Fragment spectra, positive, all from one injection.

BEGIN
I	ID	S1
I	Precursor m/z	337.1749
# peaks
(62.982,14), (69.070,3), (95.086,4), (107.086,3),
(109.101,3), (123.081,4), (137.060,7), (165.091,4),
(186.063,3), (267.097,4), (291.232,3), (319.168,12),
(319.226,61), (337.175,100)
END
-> Small ions: 165.091 C10H13O2+, 137.060 C8H9O2+, 123.081 C8H11O+, 107.086 C8H11+, 95.086 C7H11+, 69.070 C5H9+. Retention 5.8 min.

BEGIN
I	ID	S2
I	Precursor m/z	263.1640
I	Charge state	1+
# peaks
(67.055,45) = C5H7+, (81.070,85) = C6H9+, (93.070,68) = C7H9+, (95.086,64) = C7H11+,
(105.070,39) = C8H9+, (107.086,47) = C8H11+, (109.065,63) = C7H9O+, (133.101,45),
(149.096,47) = C10H13O+, (179.106,43) = C11H15O2+ (loss of C5H8O), (193.101,43) = C15H13+ (loss of CH10O3), (195.117,40) = C15H15+ (loss of CH8O3),
(207.116,66), (221.133,100)
END
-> The ion is C16H23O3+. (p = 1.00). Retention 5.5 min.
Structure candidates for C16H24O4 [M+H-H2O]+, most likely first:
CC1CCCC=CC2CC(O)CC2C(O)C=CC(=O)O1 (14%)
not listed (86%)

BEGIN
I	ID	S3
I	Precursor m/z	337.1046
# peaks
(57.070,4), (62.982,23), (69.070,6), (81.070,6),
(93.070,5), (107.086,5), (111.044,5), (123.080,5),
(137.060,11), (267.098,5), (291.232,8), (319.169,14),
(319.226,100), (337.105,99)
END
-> Best ion formula, uncertain: C18H18NaO5+. This scan alone may not settle the call. Retention 5.8 min.

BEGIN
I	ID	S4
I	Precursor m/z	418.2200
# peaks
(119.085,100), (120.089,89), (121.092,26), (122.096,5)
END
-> Best ion formula, uncertain: C21H33NNaO6+. This ion alone may not settle the call. Some main peaks are unassigned, so the spectrum may be mixed. Retention 5.6 min.

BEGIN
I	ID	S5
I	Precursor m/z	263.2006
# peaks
(67.055,25) = C5H7+, (79.054,54) = C6H7+, (81.070,47) = C6H9+, (93.070,95) = C7H9+,
(95.085,38) = C7H11+, (105.070,29) = C8H9+, (107.085,61) = C8H11+, (109.101,23) = C8H13+,
(119.085,29) = C9H11+, (121.101,65), (133.101,34), (135.117,63) = C10H15+,
(149.133,35) = C11H17+, (263.201,100) = C17H27O2+ precursor
END
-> Tentatively the lipid FA 17:3;O (C17H28O3, [M+H-H2O]+). (p = 0.56). Retention 5.8 min.

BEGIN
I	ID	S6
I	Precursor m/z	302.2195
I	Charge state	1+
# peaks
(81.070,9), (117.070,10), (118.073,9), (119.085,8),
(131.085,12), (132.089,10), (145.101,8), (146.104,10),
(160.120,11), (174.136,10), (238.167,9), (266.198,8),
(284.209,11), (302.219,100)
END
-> The ion is C20H29O2+. What was isolated is the M+1 isotope of that ion. Retention 6.0 min.

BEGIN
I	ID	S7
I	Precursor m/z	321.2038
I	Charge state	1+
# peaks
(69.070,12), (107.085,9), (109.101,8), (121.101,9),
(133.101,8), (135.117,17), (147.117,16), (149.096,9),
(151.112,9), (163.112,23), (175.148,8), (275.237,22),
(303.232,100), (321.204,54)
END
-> Best ion formula, uncertain: C17H30NaO4+. This ion alone may not settle the call. Retention 5.5 min.

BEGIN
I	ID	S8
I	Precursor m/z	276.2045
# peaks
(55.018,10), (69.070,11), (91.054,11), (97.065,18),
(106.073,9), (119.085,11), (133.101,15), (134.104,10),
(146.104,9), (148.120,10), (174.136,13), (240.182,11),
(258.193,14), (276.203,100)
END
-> Losses from the precursor: H2O to 258.193, 2 H2O to 240.182. Small ions: 97.065 C6H9O+, 69.070 C5H9+, 55.018 C3H3O+. Retention 6.1 min.

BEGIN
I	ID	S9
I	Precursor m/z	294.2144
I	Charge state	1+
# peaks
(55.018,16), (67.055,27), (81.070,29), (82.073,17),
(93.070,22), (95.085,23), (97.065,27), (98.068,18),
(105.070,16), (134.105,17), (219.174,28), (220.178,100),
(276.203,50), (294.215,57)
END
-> The ion is C18H29O3+. Class: Fatty Acyls. What was isolated is the M+1 isotope of that ion. (p = 0.98). Retention 6.2 min.

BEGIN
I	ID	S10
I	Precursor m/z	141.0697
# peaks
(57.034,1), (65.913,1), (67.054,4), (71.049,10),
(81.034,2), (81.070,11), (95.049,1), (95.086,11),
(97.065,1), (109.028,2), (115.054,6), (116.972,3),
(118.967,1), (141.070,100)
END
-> Best ion formula, uncertain: C11H9+. Retention 5.6 min.

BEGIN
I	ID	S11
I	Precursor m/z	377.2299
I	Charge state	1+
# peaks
(223.130,25) = C11H20NaO3+, (319.188,13) = C17H28NaO4+ (loss of C3H6O), (359.219,100) = C20H32NaO4+ (loss of H2O), (377.229,19) = C20H34NaO5+ precursor
END
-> C20H34NaO5+; most likely C20H34O5 as [M+Na]+. No structure assigned. (p = 0.73). Retention 5.9 min.
Structure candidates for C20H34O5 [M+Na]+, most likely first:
alprostadil, CCCCCC(O)C=CC1C(O)CC(=O)C1CCCCCCC(=O)O (18%)
CCC(O)C(C)C=CC(=O)C(C)CC(C)C1OC(=O)C(C)C(O)C1C (in silico) (6%)
CCCCC(O)CC=CC1C(O)CC(=O)C1CCCCCCC(=O)O (4%)
not listed (72%)

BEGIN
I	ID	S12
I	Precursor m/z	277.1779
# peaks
(67.055,32) = C5H7+, (79.054,55) = C6H7+, (81.070,56) = C6H9+, (93.070,100) = C7H9+,
(95.085,46) = C7H11+, (107.085,69) = C8H11+, (109.101,23) = C8H13+, (119.086,22) = C9H11+,
(121.101,83), (133.101,29), (135.117,87) = C10H15+, (137.060,68) = C8H9O2+,
(147.117,31) = C11H15+, (149.132,48) = C11H17+
END
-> Best ion formula, uncertain: C15H26NaO3+. This scan alone may not settle the call. (p = 0.64). Retention 6.0 min.

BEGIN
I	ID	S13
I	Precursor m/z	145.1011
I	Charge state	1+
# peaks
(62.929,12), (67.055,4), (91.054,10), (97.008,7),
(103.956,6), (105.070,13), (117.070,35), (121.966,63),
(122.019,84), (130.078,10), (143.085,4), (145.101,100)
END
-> The ion is C11H13+. This scan alone may not settle the call. Some main peaks are unassigned, so the spectrum may be mixed. Retention 5.7 min.

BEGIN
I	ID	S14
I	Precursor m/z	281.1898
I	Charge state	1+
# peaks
(67.055,9) = C5H7+, (69.070,10) = C5H9+, (81.070,15) = C6H9+, (93.070,9) = C7H9+,
(95.086,12) = C7H11+, (107.085,9) = C8H11+, (133.065,13) = C9H9O+, (133.101,10),
(151.112,9) = C10H15O+, (197.133,14) = C15H17+ (loss of C5H8O), (221.133,12) = C17H17+ (loss of C3H8O), (249.184,9),
(263.179,28) = C20H23+ (loss of H2O), (281.189,100) = C20H25O+ precursor
END
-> The ion is C20H25O+. This scan alone may not settle the call. (p = 0.97). Retention 5.8 min.

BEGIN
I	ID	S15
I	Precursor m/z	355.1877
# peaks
(71.049,30) = C4H7O+, (81.070,16) = C6H9+, (95.085,25) = C7H11+, (109.101,13) = C8H13+,
(147.117,12) = C11H15+, (149.132,21) = C11H17+, (153.091,11) = C9H13O2+, (155.107,12) = C9H15O2+,
(221.190,17) = C15H25O+, (291.231,22), (301.216,15), (309.242,19),
(319.227,81), (355.187,100) = C20H28NaO4+ precursor
END
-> Best ion formula, uncertain: C20H28NaO4+. (p = 0.53). Retention 6.0 min.

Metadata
Source given for the study: environmental samples
Instrument: Q Exactive
Sample: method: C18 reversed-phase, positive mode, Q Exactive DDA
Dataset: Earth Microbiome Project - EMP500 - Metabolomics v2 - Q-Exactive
